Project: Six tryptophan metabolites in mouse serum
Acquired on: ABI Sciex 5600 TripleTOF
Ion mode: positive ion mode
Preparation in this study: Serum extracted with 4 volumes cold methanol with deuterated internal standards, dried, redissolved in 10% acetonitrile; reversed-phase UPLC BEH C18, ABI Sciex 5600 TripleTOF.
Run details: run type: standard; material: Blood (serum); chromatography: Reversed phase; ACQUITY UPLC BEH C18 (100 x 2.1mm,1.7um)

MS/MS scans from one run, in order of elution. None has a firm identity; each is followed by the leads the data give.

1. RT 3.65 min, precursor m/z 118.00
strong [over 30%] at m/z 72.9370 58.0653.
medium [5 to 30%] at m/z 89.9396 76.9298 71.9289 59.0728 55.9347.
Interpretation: Likely inorganic or metal-containing ion. Estimated probability 0.80.

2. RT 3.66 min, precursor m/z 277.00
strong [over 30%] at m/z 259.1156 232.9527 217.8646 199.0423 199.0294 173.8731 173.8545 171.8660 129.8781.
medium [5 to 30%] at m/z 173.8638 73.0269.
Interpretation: Likely inorganic or metal-containing ion. This scan alone may not settle the call. Estimated probability 0.78.

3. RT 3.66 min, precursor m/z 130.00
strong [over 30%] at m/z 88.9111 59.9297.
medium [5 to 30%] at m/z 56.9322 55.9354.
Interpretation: Likely inorganic or metal-containing ion. Estimated probability 0.80.

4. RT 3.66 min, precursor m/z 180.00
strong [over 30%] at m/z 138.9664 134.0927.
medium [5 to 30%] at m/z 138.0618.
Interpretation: Likely inorganic or metal-containing ion. This scan alone may not settle the call. Estimated probability 0.78.

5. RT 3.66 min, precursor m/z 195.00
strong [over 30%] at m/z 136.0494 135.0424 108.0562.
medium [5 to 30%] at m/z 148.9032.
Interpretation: Likely inorganic or metal-containing ion. This scan alone may not settle the call. Estimated probability 0.78.

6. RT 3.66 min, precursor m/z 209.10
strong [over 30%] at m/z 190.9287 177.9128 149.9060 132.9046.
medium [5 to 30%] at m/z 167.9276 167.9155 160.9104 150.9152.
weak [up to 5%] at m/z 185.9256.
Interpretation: Likely inorganic or metal-containing ion. Estimated probability 0.80.

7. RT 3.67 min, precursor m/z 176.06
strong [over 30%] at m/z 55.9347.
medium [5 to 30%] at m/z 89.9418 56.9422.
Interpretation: Likely inorganic or metal-containing ion. This scan alone may not settle the call. Estimated probability 0.78.

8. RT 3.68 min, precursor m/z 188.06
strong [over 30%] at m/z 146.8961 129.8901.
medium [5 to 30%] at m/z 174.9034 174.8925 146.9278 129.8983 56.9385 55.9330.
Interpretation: Likely inorganic or metal-containing ion. Estimated probability 0.80.
